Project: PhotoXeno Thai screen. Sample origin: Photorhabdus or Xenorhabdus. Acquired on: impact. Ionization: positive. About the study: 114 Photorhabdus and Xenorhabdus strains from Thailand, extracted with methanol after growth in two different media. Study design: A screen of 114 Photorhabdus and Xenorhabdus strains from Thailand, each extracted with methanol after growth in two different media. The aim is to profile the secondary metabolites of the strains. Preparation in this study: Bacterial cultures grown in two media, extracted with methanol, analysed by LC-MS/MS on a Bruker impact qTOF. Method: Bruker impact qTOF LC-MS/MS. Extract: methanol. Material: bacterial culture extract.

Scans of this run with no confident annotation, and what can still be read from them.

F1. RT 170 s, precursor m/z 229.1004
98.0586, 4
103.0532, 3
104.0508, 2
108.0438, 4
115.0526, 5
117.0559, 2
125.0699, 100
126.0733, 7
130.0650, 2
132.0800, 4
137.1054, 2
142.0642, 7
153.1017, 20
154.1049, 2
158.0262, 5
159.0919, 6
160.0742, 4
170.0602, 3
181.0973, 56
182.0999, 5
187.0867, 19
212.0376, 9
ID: Losses from the precursor: CH4S to 181.0973. Fragment formulas: 187.0867 C8H15N2OS+, 153.1017 C8H13N2O+, 125.0699 C6H9N2O+. [M+H]+ of C10H16N2O2S; a weak lead is cyclo(methionylpropyl), CSCCC1NC(=O)C2CCCN2C1=O or something close to it. Confidence 0.51.
Possible structures for C10H16N2O2S [M+H]+ (probability): cyclo(methionylpropyl), CSCCC1NC(=O)C2CCCN2C1=O (51%); not listed (49%)

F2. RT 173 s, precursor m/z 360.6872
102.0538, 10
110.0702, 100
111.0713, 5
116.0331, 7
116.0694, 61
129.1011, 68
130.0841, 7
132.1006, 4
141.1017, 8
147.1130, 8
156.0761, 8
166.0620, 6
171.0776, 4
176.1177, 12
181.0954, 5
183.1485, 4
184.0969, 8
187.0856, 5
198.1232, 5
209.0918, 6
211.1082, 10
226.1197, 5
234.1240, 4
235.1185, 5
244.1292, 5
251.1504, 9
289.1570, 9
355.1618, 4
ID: Low-mass fragments fit 116.0694 C5H10NO2+, 116.0331 C4H6NO3+, 102.0538 C4H8NO2+.

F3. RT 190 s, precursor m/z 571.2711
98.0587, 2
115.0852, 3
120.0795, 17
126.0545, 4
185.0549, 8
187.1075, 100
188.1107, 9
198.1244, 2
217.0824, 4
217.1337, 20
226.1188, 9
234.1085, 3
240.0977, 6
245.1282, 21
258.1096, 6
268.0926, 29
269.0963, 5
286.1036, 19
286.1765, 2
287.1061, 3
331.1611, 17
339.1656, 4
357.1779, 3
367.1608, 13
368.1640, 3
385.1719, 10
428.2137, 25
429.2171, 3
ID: Likely formula C24H38N6O10 ([M+H]+, ion C24H39N6O10+). This scan alone may not settle the call. Confidence 0.72.

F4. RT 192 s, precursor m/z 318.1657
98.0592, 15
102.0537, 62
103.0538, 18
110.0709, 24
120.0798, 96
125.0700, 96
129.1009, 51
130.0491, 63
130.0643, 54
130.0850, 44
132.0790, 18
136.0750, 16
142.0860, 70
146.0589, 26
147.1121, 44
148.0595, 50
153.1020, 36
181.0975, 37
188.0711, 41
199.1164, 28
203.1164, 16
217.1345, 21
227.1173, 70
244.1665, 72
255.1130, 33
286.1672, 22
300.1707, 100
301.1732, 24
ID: Losses from the precursor: C2H2O3 to 244.1665. Tentative composition C13H24N3O6+. Confidence 0.60.

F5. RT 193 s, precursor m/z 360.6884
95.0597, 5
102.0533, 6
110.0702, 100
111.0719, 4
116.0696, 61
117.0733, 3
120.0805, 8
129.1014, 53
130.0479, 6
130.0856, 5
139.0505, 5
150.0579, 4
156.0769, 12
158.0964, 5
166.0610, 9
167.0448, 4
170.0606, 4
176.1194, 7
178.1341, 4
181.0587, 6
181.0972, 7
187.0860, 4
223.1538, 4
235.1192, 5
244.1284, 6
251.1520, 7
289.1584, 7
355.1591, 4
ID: Low-mass fragments fit 116.0696 C5H10NO2+, 102.0533 C4H8NO2+.

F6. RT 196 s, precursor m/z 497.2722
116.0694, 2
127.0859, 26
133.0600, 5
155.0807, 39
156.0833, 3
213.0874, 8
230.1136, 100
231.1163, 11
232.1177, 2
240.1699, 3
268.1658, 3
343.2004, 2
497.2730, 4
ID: Peaks explained: 155.0807 C7H11N2O2+, 133.0600 C4H9N2O3+, 127.0859 C6H11N2O+. [M+H]+ of C22H36N6O7; a weak lead is CCC(C)C(NC(=O)C1CCCN1C(=O)CN)C(=O)N1CCCC1C(=O)NC(CC(N)=O)C(=O)O or something close to it. Class: Polypeptides. Confidence 0.52.
Possible structures for C22H36N6O7 [M+H]+ (probability): CCC(C)C(NC(=O)C1CCCN1C(=O)CN)C(=O)N1CCCC1C(=O)NC(CC(N)=O)C(=O)O (30%); CC(C)CC(NC(=O)C1CCCN1C(=O)CN)C(=O)N1CCCC1C(=O)NC(CC(N)=O)C(=O)O (in silico) (10%); not listed (60%)

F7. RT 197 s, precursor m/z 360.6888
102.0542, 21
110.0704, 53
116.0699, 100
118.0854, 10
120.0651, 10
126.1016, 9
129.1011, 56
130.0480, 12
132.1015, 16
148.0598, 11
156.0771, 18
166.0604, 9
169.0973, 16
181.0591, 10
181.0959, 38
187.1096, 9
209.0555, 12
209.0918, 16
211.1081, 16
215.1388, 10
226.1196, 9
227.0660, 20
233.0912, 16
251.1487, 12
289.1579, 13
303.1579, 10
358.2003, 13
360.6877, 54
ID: Low-mass fragments fit 118.0854 C5H12NO2+, 116.0699 C5H10NO2+, 102.0542 C4H8NO2+.

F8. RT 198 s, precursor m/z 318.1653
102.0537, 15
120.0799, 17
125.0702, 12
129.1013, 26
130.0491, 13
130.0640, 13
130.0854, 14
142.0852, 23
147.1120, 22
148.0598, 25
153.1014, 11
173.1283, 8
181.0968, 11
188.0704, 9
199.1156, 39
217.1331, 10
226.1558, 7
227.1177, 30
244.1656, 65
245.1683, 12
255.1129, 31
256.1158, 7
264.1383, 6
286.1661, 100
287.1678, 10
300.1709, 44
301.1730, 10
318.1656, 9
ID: Losses from the precursor: C2H2O3 to 244.1656. Tentative composition C13H24N3O6+. This spectrum alone may not be enough to confirm it. Confidence 0.58.

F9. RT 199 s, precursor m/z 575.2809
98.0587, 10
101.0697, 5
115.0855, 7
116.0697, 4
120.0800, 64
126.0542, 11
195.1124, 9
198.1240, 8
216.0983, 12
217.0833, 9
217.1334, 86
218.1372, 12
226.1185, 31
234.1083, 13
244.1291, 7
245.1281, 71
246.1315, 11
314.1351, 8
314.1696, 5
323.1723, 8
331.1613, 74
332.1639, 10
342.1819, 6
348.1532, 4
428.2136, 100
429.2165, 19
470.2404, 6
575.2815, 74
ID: Main product ions: 217.1334 C13H17N2O+, 126.0542 C6H8NO2+, 98.0587 C5H8NO+. Likely NC(=O)CCC(NC(=O)C1CCCN1C(=O)C1CCCN1C(=O)C(N)Cc1ccccc1)C(=O)NC(CO)C(=O)O or a close isomer (C27H38N6O8, [M+H]+). Class: Polypeptides. Confidence 0.76.
Possible structures for C27H38N6O8 [M+H]+ (probability): NC(=O)CCC(NC(=O)C1CCCN1C(=O)C1CCCN1C(=O)C(N)Cc1ccccc1)C(=O)NC(CO)C(=O)O (76%); not listed (24%)

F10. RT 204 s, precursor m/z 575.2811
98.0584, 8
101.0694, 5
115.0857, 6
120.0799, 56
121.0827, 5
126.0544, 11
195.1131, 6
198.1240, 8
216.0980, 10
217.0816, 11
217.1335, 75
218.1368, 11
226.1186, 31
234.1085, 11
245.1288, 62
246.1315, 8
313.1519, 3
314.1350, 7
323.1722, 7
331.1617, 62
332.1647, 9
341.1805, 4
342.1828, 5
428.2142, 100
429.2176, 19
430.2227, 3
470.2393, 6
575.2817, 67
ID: Fragments: 217.1335 C13H17N2O+, 126.0544 C6H8NO2+, 98.0584 C5H8NO+. Likely NC(=O)CCC(NC(=O)C1CCCN1C(=O)C1CCCN1C(=O)C(N)Cc1ccccc1)C(=O)NC(CO)C(=O)O or a close isomer (C27H38N6O8, [M+H]+). Confidence 0.76.
Possible structures for C27H38N6O8 [M+H]+ (probability): NC(=O)CCC(NC(=O)C1CCCN1C(=O)C1CCCN1C(=O)C(N)Cc1ccccc1)C(=O)NC(CO)C(=O)O (76%); not listed (24%)

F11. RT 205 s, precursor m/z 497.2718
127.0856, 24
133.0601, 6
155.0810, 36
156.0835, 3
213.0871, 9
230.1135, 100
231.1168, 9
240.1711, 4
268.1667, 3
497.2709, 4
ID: Assigned ions: 155.0810 C7H11N2O2+, 127.0856 C6H11N2O+. [M+H]+ of C22H36N6O7; a weak lead is CCC(C)C(NC(=O)C1CCCN1C(=O)CN)C(=O)N1CCCC1C(=O)NC(CC(N)=O)C(=O)O or something close to it. Class: Polypeptides. Confidence 0.52.
Possible structures for C22H36N6O7 [M+H]+ (probability): CCC(C)C(NC(=O)C1CCCN1C(=O)CN)C(=O)N1CCCC1C(=O)NC(CC(N)=O)C(=O)O (30%); CC(C)CC(NC(=O)C1CCCN1C(=O)CN)C(=O)N1CCCC1C(=O)NC(CC(N)=O)C(=O)O (in silico) (10%); not listed (60%)

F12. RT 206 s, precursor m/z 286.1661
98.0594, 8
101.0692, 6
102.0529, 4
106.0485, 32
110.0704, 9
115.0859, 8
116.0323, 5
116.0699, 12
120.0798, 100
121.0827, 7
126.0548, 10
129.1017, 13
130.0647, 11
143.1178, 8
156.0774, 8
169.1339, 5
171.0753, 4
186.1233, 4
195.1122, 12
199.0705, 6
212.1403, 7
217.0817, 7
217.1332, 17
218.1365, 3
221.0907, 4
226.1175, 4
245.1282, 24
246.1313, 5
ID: Low-mass fragments fit 116.0699 C5H10NO2+, 115.0859 C5H11N2O+, 106.0485 C3H8NO3+, 101.0692 C4H9N2O+.

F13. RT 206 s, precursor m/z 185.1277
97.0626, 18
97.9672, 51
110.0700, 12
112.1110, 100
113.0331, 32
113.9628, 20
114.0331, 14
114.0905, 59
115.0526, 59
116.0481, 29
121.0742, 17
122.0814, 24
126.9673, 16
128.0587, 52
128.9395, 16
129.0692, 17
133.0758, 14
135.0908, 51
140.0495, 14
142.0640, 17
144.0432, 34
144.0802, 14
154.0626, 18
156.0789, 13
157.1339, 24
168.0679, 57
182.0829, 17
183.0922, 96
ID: Losses from the precursor: CO to 157.1339. Tentative composition C9H17N2O2+. This scan alone may not settle the call. Much of the strong signal is not assigned to this ion.

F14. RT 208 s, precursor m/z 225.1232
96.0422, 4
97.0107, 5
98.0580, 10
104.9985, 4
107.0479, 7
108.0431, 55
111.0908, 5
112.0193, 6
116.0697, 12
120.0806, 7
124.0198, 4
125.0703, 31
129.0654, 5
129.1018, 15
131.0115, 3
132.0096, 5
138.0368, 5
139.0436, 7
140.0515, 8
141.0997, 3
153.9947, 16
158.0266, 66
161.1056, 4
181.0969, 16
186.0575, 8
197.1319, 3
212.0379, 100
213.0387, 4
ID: Tentative composition C11H17N2O3+. This scan alone may not settle the call. Much of the strong signal is not assigned to this ion.

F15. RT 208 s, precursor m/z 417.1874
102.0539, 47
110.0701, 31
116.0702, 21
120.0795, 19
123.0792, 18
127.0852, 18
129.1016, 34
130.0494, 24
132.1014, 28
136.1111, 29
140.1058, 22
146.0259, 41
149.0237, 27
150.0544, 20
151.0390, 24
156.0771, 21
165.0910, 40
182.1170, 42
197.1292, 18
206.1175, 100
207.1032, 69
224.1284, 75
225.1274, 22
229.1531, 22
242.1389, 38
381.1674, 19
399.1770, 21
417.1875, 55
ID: Losses from the precursor: H2O to 399.1770, 2 H2O to 381.1674. Tentative composition C18H29N2O9+. This scan alone may not settle the call. Confidence 0.66.

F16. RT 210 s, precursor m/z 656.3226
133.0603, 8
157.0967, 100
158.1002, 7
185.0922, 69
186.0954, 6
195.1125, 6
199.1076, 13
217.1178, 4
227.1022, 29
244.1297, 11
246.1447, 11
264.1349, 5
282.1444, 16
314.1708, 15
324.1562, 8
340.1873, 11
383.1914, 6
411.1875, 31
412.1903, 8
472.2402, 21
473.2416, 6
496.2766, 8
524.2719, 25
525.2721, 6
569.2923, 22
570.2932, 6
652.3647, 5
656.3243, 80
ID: Main product ions: 569.2923 C25H41N6O9+, 199.1076 C9H15N2O3+, 195.1125 C10H15N2O2+, 185.0922 C8H13N2O3+, 157.0967 C7H13N2O2+, 133.0603 C4H9N2O3+. [M+H]+ of C28H45N7O11; a weak lead is CCC(C)C(NC(=O)C(CCC(=O)O)NC(=O)C1CCCN1C(=O)C1CCCN1C(=O)C(N)CO)C(=O)NC(CC(N)=O)C(=O)O or something close to it. Confidence 0.51.
Possible structures for C28H45N7O11 [M+H]+ (probability): CCC(C)C(NC(=O)C(CCC(=O)O)NC(=O)C1CCCN1C(=O)C1CCCN1C(=O)C(N)CO)C(=O)NC(CC(N)=O)C(=O)O (28%); not listed (72%)

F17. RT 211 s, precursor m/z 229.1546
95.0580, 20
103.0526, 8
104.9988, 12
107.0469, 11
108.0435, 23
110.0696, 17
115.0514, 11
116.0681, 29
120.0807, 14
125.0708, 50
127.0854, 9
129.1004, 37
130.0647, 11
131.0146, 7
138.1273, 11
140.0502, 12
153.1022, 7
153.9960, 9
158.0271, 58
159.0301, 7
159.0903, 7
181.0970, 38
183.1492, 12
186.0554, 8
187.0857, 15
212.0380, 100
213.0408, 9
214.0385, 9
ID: Losses from the precursor: CH2O2 to 183.1492. Tentative composition C11H21N2O3+. This scan alone may not settle the call. Confidence 0.75.

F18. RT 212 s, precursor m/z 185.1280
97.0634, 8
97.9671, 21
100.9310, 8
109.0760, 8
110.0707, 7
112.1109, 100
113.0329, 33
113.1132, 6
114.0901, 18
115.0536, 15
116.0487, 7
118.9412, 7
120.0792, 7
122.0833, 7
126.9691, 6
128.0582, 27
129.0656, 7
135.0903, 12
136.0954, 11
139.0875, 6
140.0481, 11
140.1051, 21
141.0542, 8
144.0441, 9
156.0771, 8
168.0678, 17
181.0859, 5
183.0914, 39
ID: Losses from the precursor: CH3NO to 140.1051. Peaks explained: 140.1051 C8H14NO+, 113.0329 C4H5N2O2+, 112.1109 C7H14N+. Tentative composition C9H17N2O2+. Confidence 0.51.

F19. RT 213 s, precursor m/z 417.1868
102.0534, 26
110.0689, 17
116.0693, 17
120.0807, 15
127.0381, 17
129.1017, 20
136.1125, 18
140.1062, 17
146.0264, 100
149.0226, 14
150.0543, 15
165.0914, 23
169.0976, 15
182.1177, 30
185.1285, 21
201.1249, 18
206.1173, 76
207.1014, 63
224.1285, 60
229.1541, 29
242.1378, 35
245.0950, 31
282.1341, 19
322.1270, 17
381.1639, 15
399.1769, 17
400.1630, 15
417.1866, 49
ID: Losses from the precursor: NH3 to 400.1630, H2O to 399.1769, 2 H2O to 381.1639. Tentative composition C18H29N2O9+. This scan alone may not settle the call. Confidence 0.74.
